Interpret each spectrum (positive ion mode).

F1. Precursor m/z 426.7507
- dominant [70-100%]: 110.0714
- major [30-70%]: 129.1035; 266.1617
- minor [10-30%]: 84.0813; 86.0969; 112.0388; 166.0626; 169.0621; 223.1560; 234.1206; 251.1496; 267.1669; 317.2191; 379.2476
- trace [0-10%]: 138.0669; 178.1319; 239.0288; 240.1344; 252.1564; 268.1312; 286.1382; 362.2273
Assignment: Small ions: 110.0714 C5H8N3+, 86.0969 C5H12N+, 84.0813 C5H10N+. No formula scored well. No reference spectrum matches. Observed at 223 s.

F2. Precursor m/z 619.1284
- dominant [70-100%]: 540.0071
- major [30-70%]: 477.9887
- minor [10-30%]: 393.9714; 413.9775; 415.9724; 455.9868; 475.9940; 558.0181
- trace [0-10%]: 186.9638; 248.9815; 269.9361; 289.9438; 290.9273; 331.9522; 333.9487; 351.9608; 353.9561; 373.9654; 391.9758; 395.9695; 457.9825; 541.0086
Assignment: Reads as inorganic or metal-containing ion. Estimated probability 0.80. Observed at 229 s.

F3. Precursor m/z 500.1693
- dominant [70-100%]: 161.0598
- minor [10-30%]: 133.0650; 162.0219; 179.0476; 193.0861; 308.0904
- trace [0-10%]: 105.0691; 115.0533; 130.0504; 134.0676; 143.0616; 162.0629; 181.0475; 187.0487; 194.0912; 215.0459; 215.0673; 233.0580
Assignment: [M+H]+ of C21H29N3O9S; a weak lead is S-sinapylglutathione, COc1cc(C=CCSCC(NC(=O)CCC(N)C(=O)O)C(=O)NCC(=O)O)cc(OC)c1O or something close to it. Class: Carboxylic acids and derivatives. Estimated probability 0.50. Observed at 229 s.
Structure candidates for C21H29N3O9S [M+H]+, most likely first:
  S-sinapylglutathione, COc1cc(C=CCSCC(NC(=O)CCC(N)C(=O)O)C(=O)NCC(=O)O)cc(OC)c1O (43%)
  sinapyl-glutathione, COc1cc(C=CCNC(CCC(=O)NC(CS)C(=O)NCC(=O)O)C(=O)O)cc(OC)c1O (6%)
  other (51%)
Fragment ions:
  105.0691 = C8H9+
  133.0650 = C9H9O+
  161.0598 = C10H9O2+
  162.0219 = C5H8NO3S+
  193.0861 = C11H13O3+
  215.0673 = C8H11N2O5+
  308.0904 = C15H16O7+•

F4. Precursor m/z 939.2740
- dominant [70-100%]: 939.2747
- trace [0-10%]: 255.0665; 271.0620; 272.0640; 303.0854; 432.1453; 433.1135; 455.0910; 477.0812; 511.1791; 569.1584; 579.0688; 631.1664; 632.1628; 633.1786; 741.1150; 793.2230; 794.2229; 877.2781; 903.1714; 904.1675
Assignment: C40H52NaO24+; most likely C40H52O24 as [M+Na]+. No structure assigned. Estimated probability 0.73. Observed at 245 s.
Fragment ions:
  255.0665 = C15H11O4+
  303.0854 = C14H16NaO6+
  433.1135 = C21H21O10+
  511.1791 = C22H32NaO12+
  569.1584 = C18H33O20+
  579.0688 = C17H23O22+
  633.1786 = C28H34NaO15+
  793.2230 = C36H41O20+ (loss of C4H11NaO4)
  794.2229 = C34H43NaO20+•
  877.2781 = C39H50NaO21+ (loss of CH2O3)
  939.2747 = C40H52NaO24+ (precursor)

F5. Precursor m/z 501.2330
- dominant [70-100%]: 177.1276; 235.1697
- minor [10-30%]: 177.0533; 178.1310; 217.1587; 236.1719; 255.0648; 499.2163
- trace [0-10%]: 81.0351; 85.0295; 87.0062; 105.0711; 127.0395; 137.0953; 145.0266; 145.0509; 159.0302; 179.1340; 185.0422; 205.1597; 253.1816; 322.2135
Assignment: C24H37O11+; most likely C24H36O11 as [M+H]+. No structure assigned. Estimated probability 0.89. Observed at 253 s.
Fragment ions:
  85.0295 = C4H5O2+
  127.0395 = C6H7O3+
  177.1276 = C12H17O+
  217.1587 = C15H21O+
  235.1697 = C15H23O2+
  255.0648 = C15H11O4+

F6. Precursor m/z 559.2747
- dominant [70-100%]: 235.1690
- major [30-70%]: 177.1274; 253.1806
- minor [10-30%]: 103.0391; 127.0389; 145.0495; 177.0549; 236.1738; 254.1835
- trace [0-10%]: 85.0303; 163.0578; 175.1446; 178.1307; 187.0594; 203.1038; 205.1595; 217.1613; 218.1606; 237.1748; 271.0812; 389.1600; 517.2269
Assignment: C27H43O12+; most likely C27H42O12 as [M+H]+. No structure assigned. Estimated probability 0.86. Observed at 254 s.
Fragment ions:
  103.0391 = C4H7O3+
  127.0389 = C6H7O3+
  145.0495 = C6H9O4+
  177.0549 = C10H9O3+
  177.1274 = C12H17O+
  205.1595 = C14H21O+
  235.1690 = C15H23O2+
  253.1806 = C15H25O3+
  271.0812 = C12H15O7+
  517.2269 = C24H37O12+ (loss of C3H6)

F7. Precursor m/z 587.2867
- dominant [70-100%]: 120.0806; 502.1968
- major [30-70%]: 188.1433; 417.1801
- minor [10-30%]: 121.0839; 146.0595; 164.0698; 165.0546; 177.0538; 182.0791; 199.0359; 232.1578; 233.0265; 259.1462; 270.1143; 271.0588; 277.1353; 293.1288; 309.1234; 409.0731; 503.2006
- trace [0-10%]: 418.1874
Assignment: C33H39N4O6+; most likely C33H38N4O6 as [M+H]+. No structure assigned. Estimated probability 0.84. Observed at 264 s.
Fragment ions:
  120.0806 = C8H10N+
  146.0595 = C9H8NO+
  164.0698 = C7H8N4O+•
  165.0546 = C9H9O3+
  177.0538 = C8H7N3O2+•
  188.1433 = C13H18N+
  199.0359 = C7H7N2O5+
  232.1578 = C14H20N2O+•
  271.0588 = C13H9N3O4+•
  293.1288 = C18H17N2O2+
  309.1234 = C18H17N2O3+
  417.1801 = C25H25N2O4+ (loss of C8H14N2O2)
  502.1968 = C28H28N3O6+ (loss of C5H11N)

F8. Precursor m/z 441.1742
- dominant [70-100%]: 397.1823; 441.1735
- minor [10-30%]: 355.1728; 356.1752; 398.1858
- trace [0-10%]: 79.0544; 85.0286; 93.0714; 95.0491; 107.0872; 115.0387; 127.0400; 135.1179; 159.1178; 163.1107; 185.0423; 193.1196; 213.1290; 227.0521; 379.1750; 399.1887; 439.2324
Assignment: C19H30NaO10+; most likely C19H30O10 as [M+Na]+. No structure assigned. Observed at 274 s.

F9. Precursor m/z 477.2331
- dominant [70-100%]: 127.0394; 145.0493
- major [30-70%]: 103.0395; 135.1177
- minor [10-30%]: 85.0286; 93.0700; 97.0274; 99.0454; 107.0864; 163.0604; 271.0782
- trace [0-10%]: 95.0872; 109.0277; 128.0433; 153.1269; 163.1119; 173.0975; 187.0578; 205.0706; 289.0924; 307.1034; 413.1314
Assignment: C22H37O11+; most likely C22H36O11 as [M+H]+. No structure assigned. Class: Saccharolipids. Estimated probability 0.85. Observed at 278 s.
Fragment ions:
  85.0286 = C4H5O2+
  93.0700 = C7H9+
  103.0395 = C4H7O3+
  107.0864 = C8H11+
  109.0277 = C6H5O2+
  127.0394 = C6H7O3+
  135.1177 = C10H15+
  145.0493 = C6H9O4+
  153.1269 = C10H17O+
  163.0604 = C6H11O5+
  163.1119 = C11H15O+
  205.0706 = C8H13O6+
  289.0924 = C12H17O8+ (loss of C10H20O3)
  307.1034 = C12H19O9+ (loss of C10H18O2)

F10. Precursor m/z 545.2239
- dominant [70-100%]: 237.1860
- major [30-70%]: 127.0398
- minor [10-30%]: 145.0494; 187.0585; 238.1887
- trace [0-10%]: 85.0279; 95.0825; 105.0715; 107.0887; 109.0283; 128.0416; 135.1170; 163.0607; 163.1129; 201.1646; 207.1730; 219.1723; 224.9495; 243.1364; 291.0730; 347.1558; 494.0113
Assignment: Ion formula probably C25H37O13+. Estimated probability 0.56. Observed at 287 s.
Fragment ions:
  85.0279 = C4H5O2+
  109.0283 = C6H5O2+
  127.0398 = C6H7O3+
  135.1170 = C10H15+
  145.0494 = C6H9O4+
  163.0607 = C6H11O5+
  163.1129 = C11H15O+
  201.1646 = C15H21+
  237.1860 = C15H25O2+
  347.1558 = C12H27O11+ (loss of C13H10O2)

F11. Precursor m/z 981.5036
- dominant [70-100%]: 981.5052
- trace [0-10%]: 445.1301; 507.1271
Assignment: [M+Na]+ of C48H78O19; a weak lead is CC1OC(OC2C(OC3C(OC4CCC5(C)C(CCC6(C)C5CC=C5C7CC(C)(CO)CC(O)C7(C)CCC56C)C4(C)CO)OC(C(=O)O)C(O)C3O)OC(CO)C(O)C2O)C(O)C(O)C1O or something close to it. This ion alone may not settle the call. Estimated probability 0.52. Observed at 308 s.
Fragment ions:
  445.1301 = C26H21O7+
  981.5052 = C48H78NaO19+ (precursor)

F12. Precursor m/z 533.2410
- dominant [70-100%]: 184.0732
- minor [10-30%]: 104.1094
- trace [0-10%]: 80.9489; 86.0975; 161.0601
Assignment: Ranked ion formulas (unconfirmed): C32H34N2NaO4+ (55% of fragment height). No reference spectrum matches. Observed at 346 s.

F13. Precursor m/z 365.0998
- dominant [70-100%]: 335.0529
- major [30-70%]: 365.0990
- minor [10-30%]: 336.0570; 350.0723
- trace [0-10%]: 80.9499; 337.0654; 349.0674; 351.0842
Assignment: [M+Na]+ of C19H18O6; a weak lead is 6-Demethoxytangeretin, COc1ccc(-c2cc(=O)c3c(OC)cc(OC)c(OC)c3o2)cc1 or something close to it. Estimated probability 0.62. Observed at 358 s.
Structure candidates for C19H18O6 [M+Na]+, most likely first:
  Scutellarein tetramethyl ether, COc1ccc(-c2cc(=O)c3c(OC)c(OC)c(OC)cc3o2)cc1 (30%)
  6-Demethoxytangeretin, COc1ccc(-c2cc(=O)c3c(OC)cc(OC)c(OC)c3o2)cc1 (7%)
  other (63%)
Fragment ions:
  335.0529 = C17H12NaO6+ (loss of C2H6)
  351.0842 = C18H16NaO6+ (loss of CH2)
  365.0990 = C19H18NaO6+ (precursor)

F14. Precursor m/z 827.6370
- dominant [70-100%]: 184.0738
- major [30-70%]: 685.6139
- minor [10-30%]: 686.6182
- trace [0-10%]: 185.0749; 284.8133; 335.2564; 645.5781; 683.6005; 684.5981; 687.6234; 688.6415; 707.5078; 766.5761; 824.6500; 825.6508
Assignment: Ion formula probably C47H89NO8P+. Class: Glycerophospholipids. The selected precursor is its M+1 isotope peak. Estimated probability 0.86. Observed at 609 s.

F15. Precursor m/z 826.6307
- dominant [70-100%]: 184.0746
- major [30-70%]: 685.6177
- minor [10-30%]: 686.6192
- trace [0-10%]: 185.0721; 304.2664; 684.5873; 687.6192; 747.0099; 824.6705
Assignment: Ion formula probably C47H89NO8P+. Estimated probability 0.89. Observed at 645 s.
Fragment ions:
  184.0746 = C5H15NO4P+

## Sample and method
Source given for the study: food metagenome
Acquired on: maXis
Preparation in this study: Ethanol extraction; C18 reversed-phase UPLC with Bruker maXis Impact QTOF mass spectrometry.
Extract: ethanol
Material: food
Method: C18 RP-UPLC, Bruker maXis Impact QTOF
Title: ONR - Human Diet - QTOF
Keywords: food
Accession: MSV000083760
